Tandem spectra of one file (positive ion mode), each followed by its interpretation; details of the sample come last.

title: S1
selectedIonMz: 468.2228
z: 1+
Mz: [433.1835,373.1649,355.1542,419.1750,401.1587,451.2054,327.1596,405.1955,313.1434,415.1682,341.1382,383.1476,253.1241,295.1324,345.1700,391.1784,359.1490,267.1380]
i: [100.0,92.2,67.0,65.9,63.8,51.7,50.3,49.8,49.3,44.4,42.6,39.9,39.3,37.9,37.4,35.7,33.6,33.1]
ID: C23H34NO9+; most likely C23H30O9 as [M+NH4]+. No structure assigned. Confidence 0.95. RT 7.1 min.
Peaks:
  401.1587 = C22H25O7+ loss of CH9NO2
  383.1476 = C22H23O6+ loss of CH11NO3
  373.1649 = C21H25O6+ loss of C2H9NO3
  359.1490 = C20H23O6+
  355.1542 = C21H23O5+
  345.1700 = C20H25O5+
  341.1382 = C20H21O5+
  327.1596 = C20H23O4+

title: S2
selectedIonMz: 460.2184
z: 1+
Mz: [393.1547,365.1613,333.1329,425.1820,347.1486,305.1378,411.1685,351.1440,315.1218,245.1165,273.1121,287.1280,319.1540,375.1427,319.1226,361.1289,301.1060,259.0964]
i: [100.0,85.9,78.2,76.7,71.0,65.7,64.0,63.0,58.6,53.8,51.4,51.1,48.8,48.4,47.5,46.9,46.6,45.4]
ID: C21H34NO10+; most likely C21H30O10 as [M+NH4]+. No structure assigned. Confidence 0.87. RT 7.1 min.
Peaks:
  425.1820 = C21H29O9+ loss of H2O + NH3
  393.1547 = C20H25O8+ loss of CH9NO2
  375.1427 = C20H23O7+ loss of CH11NO3
  361.1289 = C19H21O7+ loss of C2H13NO3
  351.1440 = C18H23O7+
  347.1486 = C19H23O6+
  333.1329 = C18H21O6+
  319.1540 = C18H23O5+
  315.1218 = C18H19O5+
  245.1165 = C15H17O3+

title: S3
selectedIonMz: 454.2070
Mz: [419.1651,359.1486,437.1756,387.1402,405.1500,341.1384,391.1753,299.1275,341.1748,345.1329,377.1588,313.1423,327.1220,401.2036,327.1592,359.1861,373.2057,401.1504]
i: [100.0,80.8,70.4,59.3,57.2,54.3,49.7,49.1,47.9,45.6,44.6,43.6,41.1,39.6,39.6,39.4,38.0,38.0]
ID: Ion formula C22H32NO9+; adduct and structure open. Confidence 1.00. RT 7.2 min.
Peaks:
  401.2036 = C19H31NO8+•
  391.1753 = C21H27O7+ loss of CH5NO2
  377.1588 = C20H25O7+ loss of C2H7NO2
  359.1861 = C21H27O5+ loss of CH5NO4
  359.1486 = C20H23O6+ loss of C2H9NO3
  345.1329 = C19H21O6+
  341.1748 = C21H25O4+
  341.1384 = C20H21O5+
  327.1592 = C20H23O4+
  327.1220 = C19H19O5+
  313.1423 = C19H21O4+

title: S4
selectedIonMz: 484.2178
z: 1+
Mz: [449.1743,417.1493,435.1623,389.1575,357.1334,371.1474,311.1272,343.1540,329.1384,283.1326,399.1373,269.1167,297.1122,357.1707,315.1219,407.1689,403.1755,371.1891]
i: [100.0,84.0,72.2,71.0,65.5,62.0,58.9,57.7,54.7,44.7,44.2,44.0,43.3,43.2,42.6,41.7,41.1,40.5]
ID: Ion formula C23H34NO10+; adduct and structure open. Confidence 1.00. RT 7.2 min.
Peaks:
  407.1689 = C21H27O8+ loss of C2H7NO2
  403.1755 = C22H27O7+ loss of CH7NO3
  371.1474 = C21H23O6+
  357.1707 = C21H25O5+
  357.1334 = C20H21O6+
  343.1540 = C20H23O5+

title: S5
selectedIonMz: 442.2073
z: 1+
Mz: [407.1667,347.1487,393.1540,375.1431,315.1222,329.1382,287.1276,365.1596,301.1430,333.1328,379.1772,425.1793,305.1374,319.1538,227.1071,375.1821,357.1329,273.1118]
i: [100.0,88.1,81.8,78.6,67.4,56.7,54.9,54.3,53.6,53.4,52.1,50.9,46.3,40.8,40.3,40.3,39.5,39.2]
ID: Ion formula C21H32NO9+; adduct and structure open. Confidence 1.00. RT 7.2 min.
Peaks:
  425.1793 = C21H29O9+ loss of NH3
  393.1540 = C20H25O8+ loss of CH7NO
  375.1431 = C20H23O7+ loss of CH9NO2
  365.1596 = C19H25O7+ loss of C2H7NO2
  357.1329 = C20H21O6+ loss of CH11NO3
  347.1487 = C19H23O6+ loss of C2H9NO3
  333.1328 = C18H21O6+
  329.1382 = C19H21O5+
  319.1538 = C18H23O5+
  315.1222 = C18H19O5+
  305.1374 = C17H21O5+
  301.1430 = C18H21O4+
  227.1071 = C15H15O2+

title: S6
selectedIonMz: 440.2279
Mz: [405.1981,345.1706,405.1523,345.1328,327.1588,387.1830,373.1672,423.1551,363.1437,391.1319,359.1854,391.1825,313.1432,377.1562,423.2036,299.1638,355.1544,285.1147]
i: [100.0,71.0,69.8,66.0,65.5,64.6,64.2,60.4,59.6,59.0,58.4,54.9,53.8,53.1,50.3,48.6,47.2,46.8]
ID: C22H34NO8+; most likely C22H30O8 as [M+NH4]+. No structure assigned. RT 7.2 min.

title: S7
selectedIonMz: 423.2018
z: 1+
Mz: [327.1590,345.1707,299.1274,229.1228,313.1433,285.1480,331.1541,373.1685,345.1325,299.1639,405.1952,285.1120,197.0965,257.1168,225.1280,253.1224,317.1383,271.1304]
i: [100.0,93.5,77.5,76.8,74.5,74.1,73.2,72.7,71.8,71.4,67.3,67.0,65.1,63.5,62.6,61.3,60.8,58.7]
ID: C22H31O8+; most likely C22H30O8 as [M+H]+. No structure assigned. This scan alone may not settle the call. Confidence 0.89. RT 7.2 min.
Peaks:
  345.1707 = C20H25O5+ loss of C2H6O3
  345.1325 = C19H21O6+ loss of C3H10O2
  331.1541 = C19H23O5+ loss of C3H8O3
  327.1590 = C20H23O4+ loss of C2H8O4
  317.1383 = C18H21O5+
  313.1433 = C19H21O4+
  299.1639 = C19H23O3+
  285.1480 = C18H21O3+
  257.1168 = C16H17O3+
  229.1228 = C15H17O2+
  225.1280 = C16H17O+
  197.0965 = C14H13O+

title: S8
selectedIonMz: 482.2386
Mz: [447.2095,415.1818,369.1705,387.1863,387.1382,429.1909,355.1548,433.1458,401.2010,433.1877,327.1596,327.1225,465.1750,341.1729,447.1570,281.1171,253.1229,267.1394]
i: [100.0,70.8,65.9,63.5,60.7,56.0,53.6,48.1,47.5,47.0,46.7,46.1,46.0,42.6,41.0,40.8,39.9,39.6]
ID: C24H36NO9+; most likely C24H32O9 as [M+NH4]+. No structure assigned. RT 7.2 min.

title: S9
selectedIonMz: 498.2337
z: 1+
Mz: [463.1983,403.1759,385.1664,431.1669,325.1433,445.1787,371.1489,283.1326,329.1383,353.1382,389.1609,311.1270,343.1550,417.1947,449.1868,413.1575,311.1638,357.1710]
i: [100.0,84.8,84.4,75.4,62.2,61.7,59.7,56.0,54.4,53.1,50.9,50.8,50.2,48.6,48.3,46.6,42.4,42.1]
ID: Best ion formula, uncertain: C24H36NO10+. Confidence 0.69. RT 7.2 min.
Peaks:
  463.1983 = C24H31O9+ loss of H2O + NH3
  403.1759 = C22H27O7+ loss of C2H9NO3
  389.1609 = C21H25O7+
  385.1664 = C22H25O6+
  371.1489 = C21H23O6+
  357.1710 = C21H25O5+
  353.1382 = C21H21O5+

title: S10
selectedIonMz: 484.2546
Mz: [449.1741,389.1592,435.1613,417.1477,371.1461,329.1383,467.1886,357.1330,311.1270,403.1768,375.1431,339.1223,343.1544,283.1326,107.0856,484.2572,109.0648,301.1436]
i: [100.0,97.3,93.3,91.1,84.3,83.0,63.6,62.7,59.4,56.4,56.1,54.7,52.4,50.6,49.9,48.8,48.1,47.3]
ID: Best ion formula, uncertain: C24H38NO9+. This scan alone may not settle the call. Some main peaks are unassigned, so the spectrum may be mixed. RT 7.2 min.

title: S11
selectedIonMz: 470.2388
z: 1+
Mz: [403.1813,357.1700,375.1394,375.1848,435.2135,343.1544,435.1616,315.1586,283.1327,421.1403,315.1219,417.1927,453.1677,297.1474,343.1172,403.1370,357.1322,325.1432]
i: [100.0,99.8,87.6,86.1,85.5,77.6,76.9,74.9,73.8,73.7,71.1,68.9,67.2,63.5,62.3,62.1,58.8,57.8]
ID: Ion formula C23H36NO9+; adduct and structure open. Some main peaks are unassigned, so the spectrum may be mixed. RT 7.3 min.

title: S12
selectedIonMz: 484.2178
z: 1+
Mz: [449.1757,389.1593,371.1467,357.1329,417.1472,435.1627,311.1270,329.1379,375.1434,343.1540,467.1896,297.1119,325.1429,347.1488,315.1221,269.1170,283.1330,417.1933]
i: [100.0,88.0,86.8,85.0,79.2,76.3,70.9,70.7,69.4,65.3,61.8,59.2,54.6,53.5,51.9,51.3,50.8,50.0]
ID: C23H34NO10+; most likely C23H30O10 as [M+NH4]+. No structure assigned. Confidence 0.93. RT 7.3 min.
Peaks:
  467.1896 = C23H31O10+ loss of NH3
  389.1593 = C21H25O7+ loss of C2H9NO3
  375.1434 = C20H23O7+
  357.1329 = C20H21O6+
  347.1488 = C19H23O6+
  343.1540 = C20H23O5+
  325.1429 = C20H21O4+

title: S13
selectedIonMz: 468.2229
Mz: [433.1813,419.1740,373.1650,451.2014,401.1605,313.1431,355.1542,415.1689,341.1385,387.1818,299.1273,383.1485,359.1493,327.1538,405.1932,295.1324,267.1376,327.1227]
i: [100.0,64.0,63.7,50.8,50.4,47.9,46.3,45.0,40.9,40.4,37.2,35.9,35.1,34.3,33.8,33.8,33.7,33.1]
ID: Ion formula C23H34NO9+; adduct and structure open. Confidence 1.00. RT 7.3 min.
Peaks:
  401.1605 = C22H25O7+ loss of CH9NO2
  387.1818 = C22H27O6+ loss of CH7NO3
  383.1485 = C22H23O6+ loss of CH11NO3
  373.1650 = C21H25O6+ loss of C2H9NO3
  359.1493 = C20H23O6+
  355.1542 = C21H23O5+
  341.1385 = C20H21O5+

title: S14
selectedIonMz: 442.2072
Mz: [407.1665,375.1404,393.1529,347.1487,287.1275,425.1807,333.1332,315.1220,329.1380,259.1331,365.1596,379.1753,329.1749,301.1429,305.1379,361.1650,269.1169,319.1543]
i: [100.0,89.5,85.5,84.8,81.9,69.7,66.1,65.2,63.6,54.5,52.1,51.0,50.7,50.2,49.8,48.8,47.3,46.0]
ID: Ion formula C21H32NO9+; adduct and structure open. Confidence 1.00. RT 7.3 min.
Peaks:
  425.1807 = C21H29O9+ loss of NH3
  393.1529 = C20H25O8+ loss of CH7NO
  379.1753 = C20H27O7+ loss of CH5NO2
  365.1596 = C19H25O7+ loss of C2H7NO2
  361.1650 = C20H25O6+ loss of CH7NO3
  347.1487 = C19H23O6+ loss of C2H9NO3
  333.1332 = C18H21O6+
  329.1749 = C20H25O4+
  329.1380 = C19H21O5+
  319.1543 = C18H23O5+
  315.1220 = C18H19O5+
  305.1379 = C17H21O5+
  301.1429 = C18H21O4+
  259.1331 = C16H19O3+

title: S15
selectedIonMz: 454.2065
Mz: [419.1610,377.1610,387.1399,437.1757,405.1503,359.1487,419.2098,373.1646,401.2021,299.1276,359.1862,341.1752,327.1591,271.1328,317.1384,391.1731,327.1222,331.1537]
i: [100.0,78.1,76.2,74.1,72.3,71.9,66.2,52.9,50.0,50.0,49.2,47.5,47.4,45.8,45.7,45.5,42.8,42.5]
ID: C22H32NO9+; most likely C22H28O9 as [M+NH4]+. No structure assigned. Confidence 0.97. RT 7.3 min.
Peaks:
  377.1610 = C20H25O7+ loss of C2H7NO2
  373.1646 = C21H25O6+ loss of CH7NO3
  359.1862 = C21H27O5+ loss of CH5NO4
  359.1487 = C20H23O6+ loss of C2H9NO3
  341.1752 = C21H25O4+
  331.1537 = C19H23O5+
  327.1591 = C20H23O4+
  327.1222 = C19H19O5+
  317.1384 = C18H21O5+
  271.1328 = C17H19O3+

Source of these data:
Source given for the study: environmental samples
Acquired on: Q Exactive
Material: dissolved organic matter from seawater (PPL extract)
Extract: solid phase extraction (PPL), methanol
Method: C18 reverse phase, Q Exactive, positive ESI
Data set: Lab ETNP 2017 and 2018
MassIVE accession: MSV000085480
